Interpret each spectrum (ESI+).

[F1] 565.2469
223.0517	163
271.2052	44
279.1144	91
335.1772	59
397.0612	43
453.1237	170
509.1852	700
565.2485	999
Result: Losses from the precursor: C4H8 to 509.1852. Best ion formula, uncertain: C29H43O7P2+. Confidence 0.58. It comes off at 4.8 min.

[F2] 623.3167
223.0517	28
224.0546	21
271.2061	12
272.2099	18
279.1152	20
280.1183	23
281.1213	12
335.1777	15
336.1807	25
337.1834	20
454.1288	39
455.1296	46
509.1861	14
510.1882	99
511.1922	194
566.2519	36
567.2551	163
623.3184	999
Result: Losses from the precursor: C4H8 to 567.2551. Best ion formula, uncertain: C33H51O7P2+. What was isolated is the M+2 isotope of that ion. It comes off at 4.9 min.

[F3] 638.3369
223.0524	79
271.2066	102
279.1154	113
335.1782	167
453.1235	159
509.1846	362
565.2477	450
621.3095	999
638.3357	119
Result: Losses from the precursor: NH3 to 621.3095. Best ion formula, uncertain: C33H54NO7P2+. Confidence 0.59. It comes off at 4.9 min.
Ranked candidates for C33H50O7P2 [M+NH4]+: CC(C)(C)c1ccc(OP2OCC3(CO2)COP(=O)(Oc2ccc(C(C)(C)C)cc2C(C)(C)C)OC3)c(C(C)(C)C)c1: 0.39; something else: 0.61

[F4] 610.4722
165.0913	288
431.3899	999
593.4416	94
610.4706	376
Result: [M+NH4]+ of C35H60O7; a weak lead is Cc1c(C)c2c(c(C)c1OC1OC(CO)C(O)C(O)C1O)CCC(C)(CCCC(C)CCCC(C)CCCC(C)C)O2 or something close to it. Likely class: Prenol lipids. Confidence 0.68. It comes off at 5.1 min.
Ranked candidates for C35H60O7 [M+NH4]+: Cc1c(C)c2c(c(C)c1OC1OC(CO)C(O)C(O)C1O)CCC(C)(CCCC(C)CCCC(C)CCCC(C)C)O2: 0.68; Cc1c(C)c2c(c(C)c1OC1OC(C(O)CO)C(O)C1O)CCC(C)(CCCC(C)CCCC(C)CCCC(C)C)O2: 0.05; something else: 0.27

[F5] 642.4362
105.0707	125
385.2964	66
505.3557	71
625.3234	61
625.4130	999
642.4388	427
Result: Losses from the precursor: NH3 to 625.4130. Best ion formula, uncertain: C38H60NO7+. Confidence 0.51. It comes off at 5.1 min.
Ranked candidates for C38H56O7 [M+NH4]+: CCCCCCCCCCCCCCCC(=O)OCC(O)C1OC(c2ccc(C)cc2)OC2COC(c3ccc(C)cc3)OC21 (in silico): 0.10; something else: 0.90

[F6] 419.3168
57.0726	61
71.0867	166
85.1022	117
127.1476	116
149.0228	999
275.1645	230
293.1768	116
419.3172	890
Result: Likely Diisononyl phthalate, CC(C)CCCCCCOC(=O)c1ccccc1C(=O)OCCCCCCC(C)C or a close isomer (C26H42O4, [M+H]+). Likely class: Benzene and substituted derivatives. Confidence 0.76. It comes off at 5.1 min.
Ranked candidates for C26H42O4 [M+H]+: Diisononyl phthalate, CC(C)CCCCCCOC(=O)c1ccccc1C(=O)OCCCCCCC(C)C: 0.76; Bis(3,5,5-trimethylhexyl) phthalate, CC(CCOC(=O)c1ccccc1C(=O)OCCC(C)CC(C)(C)C)CC(C)(C)C: 0.08; something else: 0.16

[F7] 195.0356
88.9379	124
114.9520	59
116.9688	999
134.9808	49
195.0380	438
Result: Likely inorganic or metal-containing ion. Confidence 0.80. It comes off at 5.1 min.

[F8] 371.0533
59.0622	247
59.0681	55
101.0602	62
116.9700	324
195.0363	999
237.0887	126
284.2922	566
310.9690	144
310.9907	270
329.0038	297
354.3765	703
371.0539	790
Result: Likely metal adduct ion. This scan alone may not settle the call. Confidence 0.75. It comes off at 5.1 min.

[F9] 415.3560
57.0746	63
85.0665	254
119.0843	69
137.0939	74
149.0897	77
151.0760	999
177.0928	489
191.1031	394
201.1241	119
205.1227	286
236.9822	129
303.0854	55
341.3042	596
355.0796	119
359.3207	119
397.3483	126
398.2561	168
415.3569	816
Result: Losses from the precursor: H2O to 397.3483. The ion is C28H47O2+. This scan alone may not settle the call. It comes off at 5.1 min.

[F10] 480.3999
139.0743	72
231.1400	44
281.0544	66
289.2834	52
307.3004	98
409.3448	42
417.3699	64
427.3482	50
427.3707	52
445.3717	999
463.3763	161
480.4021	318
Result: Losses from the precursor: NH3 to 463.3763. Best ion formula, uncertain: C27H55NNaO4+. This ion alone may not settle the call. Some main peaks are unassigned, so the spectrum may be mixed. It comes off at 5.2 min.

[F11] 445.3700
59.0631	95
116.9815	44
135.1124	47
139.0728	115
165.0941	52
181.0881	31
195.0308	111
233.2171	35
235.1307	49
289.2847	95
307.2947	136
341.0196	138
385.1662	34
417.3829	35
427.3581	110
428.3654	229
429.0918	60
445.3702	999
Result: The ion is C29H49O3+. This scan alone may not settle the call. It comes off at 5.2 min.

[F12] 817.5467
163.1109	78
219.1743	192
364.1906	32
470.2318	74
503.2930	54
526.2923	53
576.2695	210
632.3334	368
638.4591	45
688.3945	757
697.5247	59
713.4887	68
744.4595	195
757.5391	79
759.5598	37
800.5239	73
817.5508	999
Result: Best ion formula, uncertain: C48H73N4O7+. This scan alone may not settle the call. Confidence 0.60. It comes off at 5.2 min.

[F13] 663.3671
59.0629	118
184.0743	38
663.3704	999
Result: Best ion formula, uncertain: C35H57N2O6P2+. This ion alone may not settle the call. It comes off at 5.2 min.

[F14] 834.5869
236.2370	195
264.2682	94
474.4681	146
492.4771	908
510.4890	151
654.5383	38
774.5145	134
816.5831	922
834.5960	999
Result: A weak lead: Hex2Cer 32:1;O2, C44H83NO13, [M+H]+. Confidence 0.57. It comes off at 5.2 min.

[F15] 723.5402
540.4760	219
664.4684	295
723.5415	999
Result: Losses from the precursor: C3H9N to 664.4684. A weak lead: SM 34:2;O2, C39H77N2O6P, [M+Na]+. Confidence 0.55. It comes off at 5.4 min.

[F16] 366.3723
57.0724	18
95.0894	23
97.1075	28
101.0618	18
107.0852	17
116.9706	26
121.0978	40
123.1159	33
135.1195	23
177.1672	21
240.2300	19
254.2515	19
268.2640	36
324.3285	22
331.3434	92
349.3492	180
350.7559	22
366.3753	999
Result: Best ion formula, uncertain: C24H48NO+. It comes off at 5.5 min.

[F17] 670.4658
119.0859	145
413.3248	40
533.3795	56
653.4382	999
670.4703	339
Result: Losses from the precursor: NH3 to 653.4382. C40H64NO7+; most likely C40H60O7 as [M+NH4]+. No structure assigned. Confidence 0.79. It comes off at 5.5 min.
Ranked candidates for C40H60O7 [M+NH4]+: CCCCCCCCCCCCCCCCCC(=O)OCC(O)C1OC(c2ccc(C)cc2)OC2COC(c3ccc(C)cc3)OC21: 0.30; CCCCCCCCCCCCCCCCCC(=O)OCC(O)C1OC(c2ccc(C)c(C)c2)OC2COC(c3ccccc3)OC21 (in silico): 0.03; CCCCCCCCCCCCCCCC(=O)OCC(O)C1OC(c2ccc(CC)cc2)OC2COC(c3ccc(CC)cc3)OC21 (in silico): 0.03; something else: 0.64

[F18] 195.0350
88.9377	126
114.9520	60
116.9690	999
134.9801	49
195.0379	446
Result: Likely inorganic or metal-containing ion. Confidence 0.80. It comes off at 5.6 min.

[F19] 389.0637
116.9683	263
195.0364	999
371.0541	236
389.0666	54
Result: The ion at 195.0364 would be the monomer if this is a proton-bound dimer. Losses from the precursor: H2O to 371.0541. No confident formula. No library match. It comes off at 5.6 min.

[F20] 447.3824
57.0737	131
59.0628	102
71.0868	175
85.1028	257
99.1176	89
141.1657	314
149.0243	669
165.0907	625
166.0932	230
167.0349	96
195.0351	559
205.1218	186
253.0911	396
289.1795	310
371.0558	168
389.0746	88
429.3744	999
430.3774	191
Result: Losses from the precursor: H2O to 429.3744. [M+H]+ of C29H50O3; a weak lead is Tocopherylquinone, CC1=C(C)C(=O)C(CCC(C)(O)CCCC(C)CCCC(C)CCCC(C)C)=C(C)C1=O or something close to it. It comes off at 5.6 min.

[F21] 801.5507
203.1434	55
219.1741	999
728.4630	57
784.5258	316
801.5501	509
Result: Losses from the precursor: NH3 to 784.5258. [M+NH4]+ of C48H69N3O6; best candidate, uncertain: Irganox 3114, CC(C)(C)c1cc(Cn2c(=O)n(Cc3cc(C(C)(C)C)c(O)c(C(C)(C)C)c3)c(=O)n(Cc3cc(C(C)(C)C)c(O)c(C(C)(C)C)c3)c2=O)cc(C(C)(C)C)c1O. Confidence 0.66. It comes off at 5.7 min.
Ranked candidates for C48H69N3O6 [M+NH4]+: Irganox 3114, CC(C)(C)c1cc(Cn2c(=O)n(Cc3cc(C(C)(C)C)c(O)c(C(C)(C)C)c3)c(=O)n(Cc3cc(C(C)(C)C)c(O)c(C(C)(C)C)c3)c2=O)cc(C(C)(C)C)c1O: 0.66; something else: 0.34

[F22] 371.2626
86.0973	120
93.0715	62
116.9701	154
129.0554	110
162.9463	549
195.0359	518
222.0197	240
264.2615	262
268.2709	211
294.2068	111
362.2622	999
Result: Low-mass fragments fit 129.0554 C6H9O3+, 86.0973 C5H12N+. No confident formula. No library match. It comes off at 5.9 min.

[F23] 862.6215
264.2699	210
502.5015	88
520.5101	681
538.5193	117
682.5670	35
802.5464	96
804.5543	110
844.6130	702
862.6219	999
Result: Losses from the precursor: H2O to 844.6130, C12H20O10 to 538.5193. A weak lead: Hex2Cer 34:1;O2, C46H87NO13, [M+H]+. Confidence 0.67. It comes off at 6.0 min.

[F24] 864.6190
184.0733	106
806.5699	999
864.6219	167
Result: Best ion formula, uncertain: C46H88NO13+. What was isolated is the M+2 isotope of that ion. It comes off at 6.1 min.

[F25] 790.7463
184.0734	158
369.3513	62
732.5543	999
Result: Best ion formula, uncertain: C54H96NO2+. Some main peaks are unassigned, so the spectrum may be mixed. It comes off at 6.2 min.

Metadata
Organism: Homo sapiens
Study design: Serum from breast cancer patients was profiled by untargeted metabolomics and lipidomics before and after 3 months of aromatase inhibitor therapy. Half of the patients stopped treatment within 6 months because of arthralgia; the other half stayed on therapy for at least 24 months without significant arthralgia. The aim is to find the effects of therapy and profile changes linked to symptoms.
Run details: material: serum; method: positive mode; clinical group: no significant arthralgia, stayed on therapy; time: baseline; treatment: before aromatase inhibitor therapy
Title: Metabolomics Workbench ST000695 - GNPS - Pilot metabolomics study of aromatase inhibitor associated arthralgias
